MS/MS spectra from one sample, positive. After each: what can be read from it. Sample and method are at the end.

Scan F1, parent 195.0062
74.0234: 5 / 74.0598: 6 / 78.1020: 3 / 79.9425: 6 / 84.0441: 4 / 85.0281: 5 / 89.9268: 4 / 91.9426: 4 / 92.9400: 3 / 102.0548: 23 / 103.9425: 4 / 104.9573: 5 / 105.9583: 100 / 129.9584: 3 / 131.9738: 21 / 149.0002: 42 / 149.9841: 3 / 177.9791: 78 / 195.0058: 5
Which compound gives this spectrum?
Reads as inorganic or metal-containing ion. Observed at 1.6 min.

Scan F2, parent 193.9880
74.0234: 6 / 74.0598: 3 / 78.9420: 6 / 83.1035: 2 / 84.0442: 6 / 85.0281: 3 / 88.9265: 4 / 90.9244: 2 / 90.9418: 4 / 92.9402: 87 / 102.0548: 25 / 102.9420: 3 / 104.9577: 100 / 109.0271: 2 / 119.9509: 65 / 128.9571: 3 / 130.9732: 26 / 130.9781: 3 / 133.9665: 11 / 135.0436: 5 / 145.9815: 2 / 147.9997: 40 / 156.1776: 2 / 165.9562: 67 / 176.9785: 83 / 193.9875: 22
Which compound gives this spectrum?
Reads as inorganic or metal-containing ion. Observed at 1.6 min.

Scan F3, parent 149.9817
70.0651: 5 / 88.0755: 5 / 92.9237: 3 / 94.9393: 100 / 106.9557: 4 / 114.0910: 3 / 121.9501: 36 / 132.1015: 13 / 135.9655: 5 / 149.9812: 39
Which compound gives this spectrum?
Reads as inorganic or metal-containing ion. Observed at 1.6 min.

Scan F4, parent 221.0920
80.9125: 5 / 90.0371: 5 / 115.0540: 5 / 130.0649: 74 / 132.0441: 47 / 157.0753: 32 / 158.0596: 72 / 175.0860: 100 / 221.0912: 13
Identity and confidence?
Tentatively Oxindolylalanine, NC(CC1C(=O)Nc2ccccc21)C(=O)O (C11H12N2O3, [M+H]+). Likely class: Indoles and derivatives. Observed at 1.6 min.
Possible structures for C11H12N2O3 [M+H]+ (probability): 0.63 Oxindolylalanine, NC(CC1C(=O)Nc2ccccc21)C(=O)O | 0.04 O=C(O)C1CC2c3ccccc3NOC2N1 | 0.04 2-(3-amino-2-oxo-3,4-dihydro-1H-quinolin-4-yl)acetic acid, NC1C(=O)Nc2ccccc2C1CC(=O)O | 0.03 O=C(O)C1CC2(O)c3ccccc3NC2N1 | 0.26 not listed
Fragment ions: 115.0540 C9H7+ | 130.0649 C9H8N+ loss of C2H5NO3 | 132.0441 C8H6NO+ loss of C3H7NO2 | 157.0753 C10H9N2+ loss of CH2O2 + H2O | 158.0596 C10H8NO+ loss of CH5NO2 | 175.0860 C10H11N2O+ loss of CH2O2 | 221.0912 precursor

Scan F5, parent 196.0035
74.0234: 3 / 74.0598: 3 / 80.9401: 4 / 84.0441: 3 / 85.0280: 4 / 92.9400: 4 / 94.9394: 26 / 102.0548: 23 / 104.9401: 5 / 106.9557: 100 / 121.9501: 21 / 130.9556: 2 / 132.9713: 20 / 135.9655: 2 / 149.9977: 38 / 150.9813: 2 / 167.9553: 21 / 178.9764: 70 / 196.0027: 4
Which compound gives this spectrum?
Reads as inorganic or metal-containing ion. Observed at 1.6 min.

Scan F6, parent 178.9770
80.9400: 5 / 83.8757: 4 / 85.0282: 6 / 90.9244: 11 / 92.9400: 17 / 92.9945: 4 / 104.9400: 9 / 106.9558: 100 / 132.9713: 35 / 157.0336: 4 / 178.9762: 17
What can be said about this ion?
Reads as inorganic or metal-containing ion. Observed at 1.6 min.

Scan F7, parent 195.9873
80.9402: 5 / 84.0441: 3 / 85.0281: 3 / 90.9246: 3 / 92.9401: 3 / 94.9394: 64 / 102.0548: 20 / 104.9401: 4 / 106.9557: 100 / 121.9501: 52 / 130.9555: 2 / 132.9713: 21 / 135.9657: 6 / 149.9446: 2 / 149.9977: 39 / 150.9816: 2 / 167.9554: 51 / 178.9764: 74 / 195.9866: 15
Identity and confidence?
Reads as inorganic or metal-containing ion. Observed at 1.6 min.

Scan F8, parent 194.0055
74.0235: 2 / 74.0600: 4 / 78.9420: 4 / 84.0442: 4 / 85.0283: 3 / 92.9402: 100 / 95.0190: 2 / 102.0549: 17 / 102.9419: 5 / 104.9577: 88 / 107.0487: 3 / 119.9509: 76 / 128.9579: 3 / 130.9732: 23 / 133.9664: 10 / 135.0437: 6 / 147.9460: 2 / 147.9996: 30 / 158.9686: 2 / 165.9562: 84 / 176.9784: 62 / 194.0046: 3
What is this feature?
Reads as inorganic or metal-containing ion. Observed at 1.6 min.

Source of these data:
Mass spectrometer: Thermo Fusion
Material: metabolite standards
Method: positive ion mode
Run type: standard
Title: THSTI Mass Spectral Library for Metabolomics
